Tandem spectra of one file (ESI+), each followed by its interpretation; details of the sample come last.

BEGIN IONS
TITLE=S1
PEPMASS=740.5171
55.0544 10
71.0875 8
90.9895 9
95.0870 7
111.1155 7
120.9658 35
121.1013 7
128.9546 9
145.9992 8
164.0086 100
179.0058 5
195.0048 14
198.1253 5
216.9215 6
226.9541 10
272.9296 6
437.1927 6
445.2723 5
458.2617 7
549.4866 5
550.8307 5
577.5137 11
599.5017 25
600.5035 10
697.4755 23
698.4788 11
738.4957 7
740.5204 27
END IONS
Best ion formula, uncertain: C39H76NNaO8P+. This scan alone may not settle the call. Retention time: 20.0 min.

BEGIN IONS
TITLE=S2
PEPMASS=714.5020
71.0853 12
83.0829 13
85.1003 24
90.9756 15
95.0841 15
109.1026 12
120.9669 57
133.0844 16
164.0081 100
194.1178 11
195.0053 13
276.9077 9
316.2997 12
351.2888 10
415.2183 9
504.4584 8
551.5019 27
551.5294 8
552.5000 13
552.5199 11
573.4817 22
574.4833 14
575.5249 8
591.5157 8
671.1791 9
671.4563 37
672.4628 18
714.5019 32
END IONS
Best ion formula, uncertain: C37H74NNaO8P+. This scan alone may not settle the call. Retention time: 20.0 min.

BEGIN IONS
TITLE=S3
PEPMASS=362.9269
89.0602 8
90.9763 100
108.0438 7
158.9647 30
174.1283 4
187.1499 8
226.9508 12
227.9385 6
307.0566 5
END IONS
Probably not a sample metabolite as such: salt cluster ion, C5H5O10Na6+. Retention time: 20.0 min.

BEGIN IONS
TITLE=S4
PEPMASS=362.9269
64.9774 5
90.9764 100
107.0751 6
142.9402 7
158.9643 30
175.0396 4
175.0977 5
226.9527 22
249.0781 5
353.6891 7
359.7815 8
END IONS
Reads as inorganic or metal-containing ion. Retention time: 20.0 min.

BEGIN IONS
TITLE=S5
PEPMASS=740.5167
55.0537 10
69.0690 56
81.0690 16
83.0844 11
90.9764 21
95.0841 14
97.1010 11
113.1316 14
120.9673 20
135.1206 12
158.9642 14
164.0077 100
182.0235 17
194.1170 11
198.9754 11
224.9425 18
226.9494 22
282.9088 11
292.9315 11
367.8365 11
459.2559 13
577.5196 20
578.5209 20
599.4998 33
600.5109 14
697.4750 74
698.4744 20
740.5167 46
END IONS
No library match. No formula scored well. Losses from the precursor: C2H8NO4P to 599.4998. By mass alone: 97.1010 C7H13+, 55.0537 C4H7+. Retention time: 20.0 min.

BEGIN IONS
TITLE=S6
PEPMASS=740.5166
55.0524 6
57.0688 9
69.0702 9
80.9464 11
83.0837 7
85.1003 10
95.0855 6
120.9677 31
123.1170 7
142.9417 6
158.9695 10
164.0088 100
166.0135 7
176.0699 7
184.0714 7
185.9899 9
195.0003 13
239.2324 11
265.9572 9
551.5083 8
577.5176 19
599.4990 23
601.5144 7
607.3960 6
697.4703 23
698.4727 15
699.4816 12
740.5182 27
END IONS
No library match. No formula scored well. Losses from the precursor: C2H8NO4P to 599.4990. By mass alone: 123.1170 C9H15+, 95.0855 C7H11+, 69.0702 C5H9+. Retention time: 20.0 min.

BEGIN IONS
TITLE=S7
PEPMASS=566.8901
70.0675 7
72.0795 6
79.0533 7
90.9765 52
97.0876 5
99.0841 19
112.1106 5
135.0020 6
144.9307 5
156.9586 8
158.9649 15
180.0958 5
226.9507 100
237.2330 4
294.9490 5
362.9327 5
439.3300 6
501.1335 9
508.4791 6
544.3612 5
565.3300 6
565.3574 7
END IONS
Reads as inorganic or metal-containing ion. This scan alone may not settle the call. Retention time: 20.0 min.

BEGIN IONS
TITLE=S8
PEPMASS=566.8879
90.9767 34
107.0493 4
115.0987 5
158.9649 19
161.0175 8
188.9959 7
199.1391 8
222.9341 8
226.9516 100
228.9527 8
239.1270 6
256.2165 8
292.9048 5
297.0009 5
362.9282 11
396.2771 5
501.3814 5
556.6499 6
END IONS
Reads as inorganic or metal-containing ion. Retention time: 20.0 min.

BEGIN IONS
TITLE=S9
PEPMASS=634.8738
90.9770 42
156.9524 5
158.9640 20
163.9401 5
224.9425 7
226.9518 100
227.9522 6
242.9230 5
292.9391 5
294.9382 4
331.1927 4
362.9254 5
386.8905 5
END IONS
Reads as inorganic or metal-containing ion. Retention time: 20.0 min.

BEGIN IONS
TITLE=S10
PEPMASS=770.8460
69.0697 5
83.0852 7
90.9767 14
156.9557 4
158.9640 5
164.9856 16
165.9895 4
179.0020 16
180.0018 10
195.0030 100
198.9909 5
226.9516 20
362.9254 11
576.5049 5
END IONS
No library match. No formula scored well. By mass alone: 83.0852 C6H11+, 69.0697 C5H9+. Retention time: 20.1 min.

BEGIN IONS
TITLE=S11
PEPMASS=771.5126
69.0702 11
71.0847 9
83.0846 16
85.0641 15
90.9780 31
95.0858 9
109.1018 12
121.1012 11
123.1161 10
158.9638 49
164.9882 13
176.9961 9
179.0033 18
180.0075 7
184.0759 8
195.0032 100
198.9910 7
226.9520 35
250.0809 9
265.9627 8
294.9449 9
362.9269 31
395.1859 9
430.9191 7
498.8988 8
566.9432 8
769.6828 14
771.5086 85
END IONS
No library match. No formula scored well. By mass alone: 121.1012 C9H13+, 109.1018 C8H13+, 69.0702 C5H9+. Retention time: 20.1 min.

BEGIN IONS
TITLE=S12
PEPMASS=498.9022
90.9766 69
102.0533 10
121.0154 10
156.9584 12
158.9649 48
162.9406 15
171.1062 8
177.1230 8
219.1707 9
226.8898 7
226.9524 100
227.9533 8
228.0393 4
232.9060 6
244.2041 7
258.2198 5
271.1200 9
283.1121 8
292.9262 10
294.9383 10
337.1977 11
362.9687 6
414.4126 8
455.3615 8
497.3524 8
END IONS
Probably not a sample metabolite as such: salt cluster ion, C7H3O10F6Na6+. Retention time: 20.1 min.

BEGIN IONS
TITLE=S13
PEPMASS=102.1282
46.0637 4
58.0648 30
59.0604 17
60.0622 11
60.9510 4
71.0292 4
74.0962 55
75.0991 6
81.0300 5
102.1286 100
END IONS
C6H16N+; most likely C6H15N as [M+H]+. No structure assigned. Likely class: Organonitrogen compounds. This scan alone may not settle the call. Retention time: 20.1 min.
Structure candidates for C6H15N [M+H]+, most likely first: Triethylamine, CCN(CC)CC, p=33%; hexylamine, CCCCCCN, p=21%; 1,3-Dimethylbutylamine, CC(C)CC(C)N, p=3%; none of these, p=43%

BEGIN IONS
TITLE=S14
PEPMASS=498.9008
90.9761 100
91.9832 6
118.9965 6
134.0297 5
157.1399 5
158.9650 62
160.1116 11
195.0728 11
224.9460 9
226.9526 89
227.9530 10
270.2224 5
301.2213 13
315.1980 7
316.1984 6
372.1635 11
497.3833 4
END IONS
Probably not a sample metabolite as such: salt cluster ion, C7H3O10F6Na6+. Retention time: 20.1 min.

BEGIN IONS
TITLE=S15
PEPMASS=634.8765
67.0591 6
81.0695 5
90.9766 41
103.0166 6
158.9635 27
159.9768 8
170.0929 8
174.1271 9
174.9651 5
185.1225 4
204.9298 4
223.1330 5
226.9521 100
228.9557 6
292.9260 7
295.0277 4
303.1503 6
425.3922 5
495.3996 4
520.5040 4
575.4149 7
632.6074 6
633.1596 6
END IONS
Reads as inorganic or metal-containing ion. This scan alone may not settle the call. Retention time: 20.1 min.

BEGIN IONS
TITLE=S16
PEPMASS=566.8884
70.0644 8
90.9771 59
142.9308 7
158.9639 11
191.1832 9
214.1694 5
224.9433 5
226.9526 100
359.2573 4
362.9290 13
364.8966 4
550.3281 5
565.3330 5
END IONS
Reads as inorganic or metal-containing ion. Retention time: 20.1 min.

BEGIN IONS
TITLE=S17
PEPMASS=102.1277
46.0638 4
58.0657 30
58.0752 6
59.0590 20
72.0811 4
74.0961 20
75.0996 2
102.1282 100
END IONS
Fragment formulas: 74.0961 C4H12N+, 72.0811 C4H10N+, 58.0657 C3H8N+. [M+H]+ of C6H15N; a weak lead is Triethylamine, CCN(CC)CC or something close to it. Likely class: Organonitrogen compounds. Retention time: 20.1 min.
Structure candidates for C6H15N [M+H]+, most likely first: Triethylamine, CCN(CC)CC, p=49%; none of these, p=51%

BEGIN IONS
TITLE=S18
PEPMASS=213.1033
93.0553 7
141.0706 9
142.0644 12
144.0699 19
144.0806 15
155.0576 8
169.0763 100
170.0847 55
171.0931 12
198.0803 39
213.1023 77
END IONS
C13H13N2O+; most likely C13H12N2O as [M+H]+. No structure assigned. This scan alone may not settle the call. Retention time: 20.1 min.
Structure candidates for C13H12N2O [M+H]+, most likely first: Harmine, COc1ccc2c(c1)[nH]c1c(C)nccc12, p=28%; 6-Methoxyharman, COc1ccc2[nH]c3c(C)nccc3c2c1, p=10%; 7-methoxy-1-methyl-2H-pyrido[3,4-b]indole, COc1ccc2c3cc[nH]c(C)c-3nc2c1, p=3%; none of these, p=59%

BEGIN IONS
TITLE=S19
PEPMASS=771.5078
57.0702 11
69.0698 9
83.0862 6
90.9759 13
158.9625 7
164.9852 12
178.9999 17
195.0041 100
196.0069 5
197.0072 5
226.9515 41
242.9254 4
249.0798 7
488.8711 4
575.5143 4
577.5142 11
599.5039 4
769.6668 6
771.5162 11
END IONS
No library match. No formula scored well. By mass alone: 83.0862 C6H11+, 69.0698 C5H9+, 57.0702 C4H9+. Retention time: 20.1 min.

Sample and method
Source: Pseudomonas aeruginosa
Instrument: timsTOF Pro
Preparation in this study: Cell pellets extracted in methanol with internal standards, dried, resuspended in 50% acetonitrile with 0.1% formic acid; reversed-phase C18 UHPLC on a Bruker timsTOF Pro, ESI positive.
Sample: method: reversed-phase C18 LC-MS, ESI positive, timsTOF Pro; material: bacterial cell pellet; medium: LB medium; extract: methanol; time: grown to OD600 about 2; strain: isolate CH4528
Project: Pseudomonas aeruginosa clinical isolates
